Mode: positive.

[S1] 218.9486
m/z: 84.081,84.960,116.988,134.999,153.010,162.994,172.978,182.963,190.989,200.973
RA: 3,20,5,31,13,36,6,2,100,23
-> Reads as inorganic or metal-containing ion. This scan alone may not settle the call. Eluted at 0.9 min.

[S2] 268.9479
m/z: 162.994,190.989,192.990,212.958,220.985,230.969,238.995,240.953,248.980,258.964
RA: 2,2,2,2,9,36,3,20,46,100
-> Reads as inorganic or metal-containing ion. Eluted at 0.9 min.

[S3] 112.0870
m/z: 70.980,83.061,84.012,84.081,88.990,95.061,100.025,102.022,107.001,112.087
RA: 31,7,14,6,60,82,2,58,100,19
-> Composition C5H10N3+; not identified further. Much of the strong signal is not assigned to this ion. Eluted at 0.9 min.

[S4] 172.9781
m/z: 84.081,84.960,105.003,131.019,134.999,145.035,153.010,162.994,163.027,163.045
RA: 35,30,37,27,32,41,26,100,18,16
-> Reads as inorganic or metal-containing ion. This scan alone may not settle the call. Eluted at 0.9 min.

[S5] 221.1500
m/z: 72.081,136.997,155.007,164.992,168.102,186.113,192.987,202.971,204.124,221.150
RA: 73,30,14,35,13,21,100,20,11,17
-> Ion C9H21N2O4+, likely [M+H]+ of C9H20N2O4; structure open. Eluted at 0.9 min.

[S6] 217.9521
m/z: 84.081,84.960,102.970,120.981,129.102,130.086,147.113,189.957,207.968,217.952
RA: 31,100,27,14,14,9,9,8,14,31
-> Reads as inorganic or metal-containing ion. Eluted at 0.9 min.

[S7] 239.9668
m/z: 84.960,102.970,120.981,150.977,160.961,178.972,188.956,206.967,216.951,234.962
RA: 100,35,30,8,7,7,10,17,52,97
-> Reads as inorganic or metal-containing ion. Eluted at 0.9 min.

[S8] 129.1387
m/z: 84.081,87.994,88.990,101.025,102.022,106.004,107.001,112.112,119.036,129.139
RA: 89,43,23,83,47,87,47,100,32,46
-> Ion C7H17N2+, likely [M+H]+ of C7H16N2; structure open. Much of the strong signal is not assigned to this ion. Eluted at 0.9 min.

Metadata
Organism: Solanum lycopersicum
Mass spectrometer: Q Exactive
Material: Locular Tissue
Extract: methanol-water (1:1)
Method: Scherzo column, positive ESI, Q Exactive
Study: Tomato Endophyte Positive Mode
